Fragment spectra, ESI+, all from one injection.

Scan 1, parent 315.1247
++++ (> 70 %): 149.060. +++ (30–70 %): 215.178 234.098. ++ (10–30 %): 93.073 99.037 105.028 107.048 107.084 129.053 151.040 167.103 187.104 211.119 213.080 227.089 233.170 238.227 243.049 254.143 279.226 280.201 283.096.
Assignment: Ion formula probably C18H19O5+. A better scan would help confirm this. Much of the strong signal is not assigned to this ion. Retention 3.5 min.

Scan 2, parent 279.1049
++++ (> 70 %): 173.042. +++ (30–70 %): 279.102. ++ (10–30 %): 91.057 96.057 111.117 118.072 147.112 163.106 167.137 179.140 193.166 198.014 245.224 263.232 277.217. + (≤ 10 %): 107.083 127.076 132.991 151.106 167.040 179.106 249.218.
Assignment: By mass alone: 111.117 C8H15+. Retention 6.3 min.

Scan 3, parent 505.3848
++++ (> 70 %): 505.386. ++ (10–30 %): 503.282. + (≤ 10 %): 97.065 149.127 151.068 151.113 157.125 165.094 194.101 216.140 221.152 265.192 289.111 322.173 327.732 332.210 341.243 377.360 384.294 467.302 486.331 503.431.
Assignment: By mass alone: 151.113 C10H15O+, 149.127 C6H17N2O2+. Retention 8.9 min.

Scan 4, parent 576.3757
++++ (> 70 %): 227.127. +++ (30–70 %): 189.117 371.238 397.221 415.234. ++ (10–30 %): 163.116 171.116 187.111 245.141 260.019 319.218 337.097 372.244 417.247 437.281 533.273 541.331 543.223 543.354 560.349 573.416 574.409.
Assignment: Ion formula C29H54NO10+; adduct and structure open. A better scan would help confirm this. Retention 6.4 min.

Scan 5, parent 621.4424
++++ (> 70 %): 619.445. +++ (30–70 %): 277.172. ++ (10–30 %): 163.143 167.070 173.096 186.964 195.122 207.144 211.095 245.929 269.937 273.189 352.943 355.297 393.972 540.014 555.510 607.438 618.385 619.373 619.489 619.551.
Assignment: Ion formula probably C38H62NaO5+. Another ion of the same compound would help confirm this. Much of the strong signal is not assigned to this ion. Retention 9.2 min.

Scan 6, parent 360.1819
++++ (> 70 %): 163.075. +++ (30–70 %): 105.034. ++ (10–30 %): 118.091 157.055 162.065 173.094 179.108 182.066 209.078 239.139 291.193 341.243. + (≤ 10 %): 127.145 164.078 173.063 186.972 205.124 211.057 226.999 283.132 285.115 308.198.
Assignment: Ion formula probably C20H26NO5+. Another ion of the same compound would help confirm this. (p = 0.56). Retention 3.0 min.
Peaks: 105.034 C7H5O+ | 163.075 C10H11O2+ | 283.132 C18H19O3+ (C2H7NO2 lost)

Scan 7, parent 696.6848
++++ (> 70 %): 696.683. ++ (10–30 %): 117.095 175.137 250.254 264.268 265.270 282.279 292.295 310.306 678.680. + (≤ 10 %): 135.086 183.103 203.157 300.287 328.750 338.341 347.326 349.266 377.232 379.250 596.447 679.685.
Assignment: A weak lead: Cer 44:0;O3, C44H89NO4, [M+H]+. Retention 9.1 min.

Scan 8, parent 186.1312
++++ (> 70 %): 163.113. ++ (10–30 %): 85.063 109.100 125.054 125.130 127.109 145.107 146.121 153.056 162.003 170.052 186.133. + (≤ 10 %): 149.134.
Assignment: No annotation. Retention 4.6 min.

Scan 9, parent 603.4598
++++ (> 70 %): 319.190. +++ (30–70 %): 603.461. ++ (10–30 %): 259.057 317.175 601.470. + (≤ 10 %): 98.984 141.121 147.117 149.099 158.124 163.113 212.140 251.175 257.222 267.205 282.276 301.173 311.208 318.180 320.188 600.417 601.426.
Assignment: By mass alone: 147.117 C11H15+. Retention 9.3 min.

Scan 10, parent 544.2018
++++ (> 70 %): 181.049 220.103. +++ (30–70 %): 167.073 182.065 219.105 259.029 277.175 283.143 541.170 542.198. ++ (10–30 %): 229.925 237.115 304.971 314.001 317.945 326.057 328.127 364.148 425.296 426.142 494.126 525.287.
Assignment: Ion formula probably C24H34NO13+. Retention 2.7 min.

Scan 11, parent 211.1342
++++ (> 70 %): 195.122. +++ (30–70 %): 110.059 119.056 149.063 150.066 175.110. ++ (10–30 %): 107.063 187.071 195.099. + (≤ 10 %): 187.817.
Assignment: Ion formula probably C12H19O3+. A better scan would help confirm this. Much of the strong signal is not assigned to this ion. Retention 2.2 min.

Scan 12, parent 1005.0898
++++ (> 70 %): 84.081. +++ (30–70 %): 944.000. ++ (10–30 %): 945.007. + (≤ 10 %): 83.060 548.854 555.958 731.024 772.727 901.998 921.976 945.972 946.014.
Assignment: By mass alone: 84.081 C5H10N+, 83.060 C4H7N2+. Retention 1.2 min.

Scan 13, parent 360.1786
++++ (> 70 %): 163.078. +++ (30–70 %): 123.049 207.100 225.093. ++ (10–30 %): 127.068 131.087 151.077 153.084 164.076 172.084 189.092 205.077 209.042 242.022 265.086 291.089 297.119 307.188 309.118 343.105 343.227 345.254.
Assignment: Ion formula probably C20H26NO5+. A better scan would help confirm this. Much of the strong signal is not assigned to this ion. Retention 2.6 min.

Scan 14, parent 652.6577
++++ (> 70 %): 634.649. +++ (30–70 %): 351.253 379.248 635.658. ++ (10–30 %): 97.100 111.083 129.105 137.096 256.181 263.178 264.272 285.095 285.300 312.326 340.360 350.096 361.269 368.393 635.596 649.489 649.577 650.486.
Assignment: Ion formula probably C42H86NO3+. Retention 9.3 min.

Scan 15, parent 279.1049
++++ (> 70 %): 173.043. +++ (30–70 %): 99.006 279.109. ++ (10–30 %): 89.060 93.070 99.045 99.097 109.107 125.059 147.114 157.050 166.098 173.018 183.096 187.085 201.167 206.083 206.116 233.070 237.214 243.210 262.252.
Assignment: By mass alone: 99.045 C5H7O2+, 93.070 C7H9+, 89.060 C4H9O2+. Retention 4.9 min.

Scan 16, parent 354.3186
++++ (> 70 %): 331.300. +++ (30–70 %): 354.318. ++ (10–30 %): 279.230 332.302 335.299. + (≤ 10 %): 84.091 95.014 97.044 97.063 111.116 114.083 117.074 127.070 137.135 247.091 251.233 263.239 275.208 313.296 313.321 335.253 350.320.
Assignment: By mass alone: 111.116 C8H15+, 95.014 C5H3O2+. Retention 6.5 min.

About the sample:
MS platform: maXis
Sample metadata: run type: blank
Title: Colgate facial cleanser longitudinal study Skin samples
Tags: Facial cleanser, skin, temporal
